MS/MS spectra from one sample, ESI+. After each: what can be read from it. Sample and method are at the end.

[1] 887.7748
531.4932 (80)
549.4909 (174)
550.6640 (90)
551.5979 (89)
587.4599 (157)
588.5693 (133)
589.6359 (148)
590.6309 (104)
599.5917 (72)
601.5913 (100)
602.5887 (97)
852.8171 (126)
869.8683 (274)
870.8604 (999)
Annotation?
Ion formula C55H103N2O6+; adduct and structure open. Another ion of the same compound would help confirm this. RT 4135 s.

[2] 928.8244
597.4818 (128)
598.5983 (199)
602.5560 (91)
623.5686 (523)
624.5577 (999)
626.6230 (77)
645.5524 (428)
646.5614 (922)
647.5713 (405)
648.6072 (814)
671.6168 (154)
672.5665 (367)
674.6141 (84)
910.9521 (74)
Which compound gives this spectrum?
Tentative composition C59H110NO6+. RT 4139 s.

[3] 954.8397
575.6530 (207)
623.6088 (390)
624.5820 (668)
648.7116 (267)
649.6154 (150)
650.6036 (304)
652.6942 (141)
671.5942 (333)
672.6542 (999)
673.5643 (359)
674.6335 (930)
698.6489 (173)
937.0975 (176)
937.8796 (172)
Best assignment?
Tentative composition C61H112NO6+. Likely class: Glycerolipids. Confidence 0.76. RT 4143 s.
Peaks:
  674.6335 = C48H82O+•
  673.5643 = C42H75NO5+•
  672.6542 = C49H84+•
  671.5942 = C44H79O4+
  652.6942 = C43H90NO2+
  650.6036 = C41H80NO4+
  649.6154 = C45H79NO+•
  624.5820 = C43H76O2+•
  623.6088 = C44H79O+

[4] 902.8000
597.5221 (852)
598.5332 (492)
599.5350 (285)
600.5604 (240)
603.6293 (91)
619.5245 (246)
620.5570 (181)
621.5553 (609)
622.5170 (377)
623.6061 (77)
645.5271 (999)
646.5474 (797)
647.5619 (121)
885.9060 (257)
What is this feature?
Tentative composition C57H106NO6+. The selected precursor is its M+2 isotope peak. Confidence 0.65. RT 4144 s.

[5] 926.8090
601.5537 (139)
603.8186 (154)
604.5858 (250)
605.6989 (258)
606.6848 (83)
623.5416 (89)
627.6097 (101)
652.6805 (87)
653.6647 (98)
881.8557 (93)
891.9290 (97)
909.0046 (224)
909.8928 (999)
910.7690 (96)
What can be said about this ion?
Tentative composition C59H108NO6+. RT 4150 s.

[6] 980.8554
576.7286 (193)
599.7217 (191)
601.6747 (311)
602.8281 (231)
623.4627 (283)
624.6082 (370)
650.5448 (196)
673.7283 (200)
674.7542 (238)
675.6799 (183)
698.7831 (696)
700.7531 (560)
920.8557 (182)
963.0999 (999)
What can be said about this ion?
Tentative composition C63H114NO6+. RT 4153 s.

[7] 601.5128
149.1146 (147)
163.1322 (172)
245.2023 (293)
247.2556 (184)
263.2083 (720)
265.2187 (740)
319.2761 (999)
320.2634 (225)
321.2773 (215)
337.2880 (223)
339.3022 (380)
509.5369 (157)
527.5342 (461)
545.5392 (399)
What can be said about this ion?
Tentative composition C39H69O4+. This scan alone may not settle the call. Some main peaks are unassigned, so the spectrum may be mixed. RT 4153 s.

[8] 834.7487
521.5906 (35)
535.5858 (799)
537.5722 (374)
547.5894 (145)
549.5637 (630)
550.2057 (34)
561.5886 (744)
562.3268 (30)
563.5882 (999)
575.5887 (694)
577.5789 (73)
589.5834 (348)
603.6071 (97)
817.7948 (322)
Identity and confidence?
Tentative composition C52H100NO6+. RT 4156 s.

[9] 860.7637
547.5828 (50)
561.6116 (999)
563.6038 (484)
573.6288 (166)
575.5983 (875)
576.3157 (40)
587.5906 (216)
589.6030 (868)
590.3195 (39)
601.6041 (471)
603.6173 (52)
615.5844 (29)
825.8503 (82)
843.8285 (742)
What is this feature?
Tentative composition C54H102NO6+. RT 4161 s.

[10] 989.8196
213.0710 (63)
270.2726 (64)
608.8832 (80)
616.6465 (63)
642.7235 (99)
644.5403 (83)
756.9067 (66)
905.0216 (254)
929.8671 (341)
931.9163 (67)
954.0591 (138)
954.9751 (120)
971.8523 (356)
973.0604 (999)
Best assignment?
Tentative composition C56H114N2O9P+. Some main peaks are unassigned, so the spectrum may be mixed. RT 4173 s.

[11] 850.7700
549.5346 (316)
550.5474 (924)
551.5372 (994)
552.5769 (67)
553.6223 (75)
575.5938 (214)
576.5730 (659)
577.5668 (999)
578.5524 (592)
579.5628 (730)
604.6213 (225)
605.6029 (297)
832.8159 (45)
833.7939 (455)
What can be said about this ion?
Tentative composition C53H102NO6+. The selected precursor is its M+2 isotope peak. RT 4177 s.

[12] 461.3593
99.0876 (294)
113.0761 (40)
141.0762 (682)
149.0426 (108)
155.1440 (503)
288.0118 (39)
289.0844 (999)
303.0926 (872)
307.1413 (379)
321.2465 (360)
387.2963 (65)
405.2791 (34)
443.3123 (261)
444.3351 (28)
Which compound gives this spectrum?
Ion formula C29H49O4+; adduct and structure open. This scan alone may not settle the call. Some main peaks are unassigned, so the spectrum may be mixed. RT 4178 s.

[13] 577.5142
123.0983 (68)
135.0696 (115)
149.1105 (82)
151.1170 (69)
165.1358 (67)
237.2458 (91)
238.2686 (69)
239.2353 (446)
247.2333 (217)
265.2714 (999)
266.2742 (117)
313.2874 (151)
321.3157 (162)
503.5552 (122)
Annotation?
Ion formula C37H69O4+; adduct and structure open. This scan alone may not settle the call. RT 4183 s.

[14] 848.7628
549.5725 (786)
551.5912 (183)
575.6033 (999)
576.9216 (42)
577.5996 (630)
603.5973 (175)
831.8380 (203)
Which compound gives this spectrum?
Ion formula C53H102NO6+; adduct and structure open. This scan alone may not settle the call. RT 4187 s.

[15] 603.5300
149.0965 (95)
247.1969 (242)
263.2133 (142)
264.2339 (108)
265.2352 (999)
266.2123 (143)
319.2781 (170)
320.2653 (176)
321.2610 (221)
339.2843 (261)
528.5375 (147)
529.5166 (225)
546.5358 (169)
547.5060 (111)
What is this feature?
Tentative composition C39H71O4+. Some main peaks are unassigned, so the spectrum may be mixed. RT 4196 s.

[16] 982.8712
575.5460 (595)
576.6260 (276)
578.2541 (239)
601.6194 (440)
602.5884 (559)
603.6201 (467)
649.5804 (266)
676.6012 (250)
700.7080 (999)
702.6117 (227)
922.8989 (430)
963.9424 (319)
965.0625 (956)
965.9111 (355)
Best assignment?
Tentative composition C63H116NO6+. RT 4196 s.

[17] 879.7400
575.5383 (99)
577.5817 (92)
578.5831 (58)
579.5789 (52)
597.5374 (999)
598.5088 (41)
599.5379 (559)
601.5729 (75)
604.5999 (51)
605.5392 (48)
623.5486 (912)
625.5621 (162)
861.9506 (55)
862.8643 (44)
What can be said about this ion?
Ion formula C55H100NaO6+; adduct and structure open. This scan alone may not settle the call. RT 4198 s.

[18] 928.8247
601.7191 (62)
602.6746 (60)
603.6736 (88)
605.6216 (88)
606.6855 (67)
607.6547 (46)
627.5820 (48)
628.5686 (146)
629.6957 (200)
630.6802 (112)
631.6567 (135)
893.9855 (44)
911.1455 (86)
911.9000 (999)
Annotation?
Tentative composition C59H110NO6+. Some main peaks are unassigned, so the spectrum may be mixed. RT 4199 s.

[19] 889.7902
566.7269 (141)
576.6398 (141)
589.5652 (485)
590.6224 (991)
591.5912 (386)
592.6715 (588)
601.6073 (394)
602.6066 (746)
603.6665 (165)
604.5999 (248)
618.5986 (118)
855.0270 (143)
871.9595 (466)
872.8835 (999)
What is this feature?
Tentative composition C55H105N2O6+. Another ion of the same compound would help confirm this. Confidence 0.76. RT 4204 s.
Peaks:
  604.5999 = C40H78NO2+
  592.6715 = C41H86N+
  590.6224 = C40H80NO+
  589.5652 = C38H73N2O2+
  576.6398 = C40H82N+

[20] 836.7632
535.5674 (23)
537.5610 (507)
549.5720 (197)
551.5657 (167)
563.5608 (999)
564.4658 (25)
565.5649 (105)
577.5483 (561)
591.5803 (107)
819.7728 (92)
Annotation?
Ion formula C52H102NO6+; adduct and structure open. This scan alone may not settle the call. RT 4207 s.

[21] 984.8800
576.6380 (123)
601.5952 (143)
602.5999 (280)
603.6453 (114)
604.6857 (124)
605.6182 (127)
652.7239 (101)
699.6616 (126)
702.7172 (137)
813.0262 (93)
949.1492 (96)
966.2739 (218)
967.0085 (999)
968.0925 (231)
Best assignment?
Tentative composition C63H116NO6+. The selected precursor is its M+2 isotope peak. RT 4208 s.

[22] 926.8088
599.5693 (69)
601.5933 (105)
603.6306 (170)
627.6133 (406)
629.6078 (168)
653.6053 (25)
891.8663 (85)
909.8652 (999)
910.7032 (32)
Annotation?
Ion formula C59H108NO6+; adduct and structure open. This scan alone may not settle the call. Some main peaks are unassigned, so the spectrum may be mixed. RT 4210 s.

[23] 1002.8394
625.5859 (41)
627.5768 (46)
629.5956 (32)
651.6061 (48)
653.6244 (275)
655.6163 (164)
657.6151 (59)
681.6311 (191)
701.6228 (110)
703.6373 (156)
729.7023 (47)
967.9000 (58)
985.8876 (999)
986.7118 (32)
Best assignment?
Ion formula C65H112NO6+; adduct and structure open. This scan alone may not settle the call. Some main peaks are unassigned, so the spectrum may be mixed. RT 4212 s.

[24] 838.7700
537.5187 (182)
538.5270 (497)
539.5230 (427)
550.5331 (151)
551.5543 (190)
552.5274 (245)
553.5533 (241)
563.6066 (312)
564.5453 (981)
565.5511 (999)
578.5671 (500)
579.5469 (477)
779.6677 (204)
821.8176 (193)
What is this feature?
Tentative composition C52H102NO6+. The selected precursor is its M+2 isotope peak. Confidence 0.84. RT 4214 s.

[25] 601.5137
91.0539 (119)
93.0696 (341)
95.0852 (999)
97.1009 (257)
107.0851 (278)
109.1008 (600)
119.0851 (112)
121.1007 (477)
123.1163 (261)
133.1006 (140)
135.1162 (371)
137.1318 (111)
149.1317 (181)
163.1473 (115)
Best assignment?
Likely formula C39H70O5 ([M+H-H2O]+, ion C39H69O4+). Confidence 0.84. RT 4215 s.
Peaks:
  163.1473 = C12H19+
  149.1317 = C11H17+
  137.1318 = C10H17+
  135.1162 = C10H15+
  133.1006 = C10H13+
  123.1163 = C9H15+
  121.1007 = C9H13+
  119.0851 = C9H11+
  109.1008 = C8H13+
  107.0851 = C8H11+
  97.1009 = C7H13+
  95.0852 = C7H11+
  93.0696 = C7H9+
  91.0539 = C7H7+

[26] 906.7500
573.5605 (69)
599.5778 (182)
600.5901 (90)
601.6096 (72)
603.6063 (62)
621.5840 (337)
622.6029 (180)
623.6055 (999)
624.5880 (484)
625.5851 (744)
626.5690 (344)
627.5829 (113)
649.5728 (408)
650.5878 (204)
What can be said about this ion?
Tentative composition C58H100NO6+. RT 4215 s.

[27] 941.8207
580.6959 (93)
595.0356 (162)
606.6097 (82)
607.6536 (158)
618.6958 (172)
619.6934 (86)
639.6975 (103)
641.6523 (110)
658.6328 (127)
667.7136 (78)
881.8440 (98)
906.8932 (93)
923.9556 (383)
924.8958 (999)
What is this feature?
Tentative composition C59H109N2O6+. Another ion of the same compound would help confirm this. RT 4217 s.

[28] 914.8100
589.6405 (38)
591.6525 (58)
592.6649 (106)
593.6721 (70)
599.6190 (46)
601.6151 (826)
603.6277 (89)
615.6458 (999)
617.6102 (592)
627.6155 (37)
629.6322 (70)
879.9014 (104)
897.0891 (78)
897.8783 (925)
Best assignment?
Ion formula C58H108NO6+; adduct and structure open. This scan alone may not settle the call. RT 4218 s.

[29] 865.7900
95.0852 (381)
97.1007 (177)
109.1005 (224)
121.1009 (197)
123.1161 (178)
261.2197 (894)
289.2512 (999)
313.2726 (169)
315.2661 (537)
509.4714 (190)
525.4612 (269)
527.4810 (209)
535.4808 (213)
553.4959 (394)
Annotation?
Tentative composition C53H105N2O6+. Another ion of the same compound would help confirm this. Confidence 0.71. RT 4221 s.
Peaks:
  535.4808 = C33H63N2O3+
  525.4612 = C31H61N2O4+
  315.2661 = C22H35O+
  313.2726 = C19H37O3+
  289.2512 = C20H33O+
  261.2197 = C18H29O+
  123.1161 = C9H15+
  121.1009 = C9H13+
  109.1005 = C8H13+
  97.1007 = C7H13+
  95.0852 = C7H11+

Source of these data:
Source: Mus musculus
Acquired on: LTQ Orbitrap Velos
Sample metadata: method: lipidomics LC-MS/MS positive mode, LTQ Orbitrap Velos; material: lung; time: 7 days
Study: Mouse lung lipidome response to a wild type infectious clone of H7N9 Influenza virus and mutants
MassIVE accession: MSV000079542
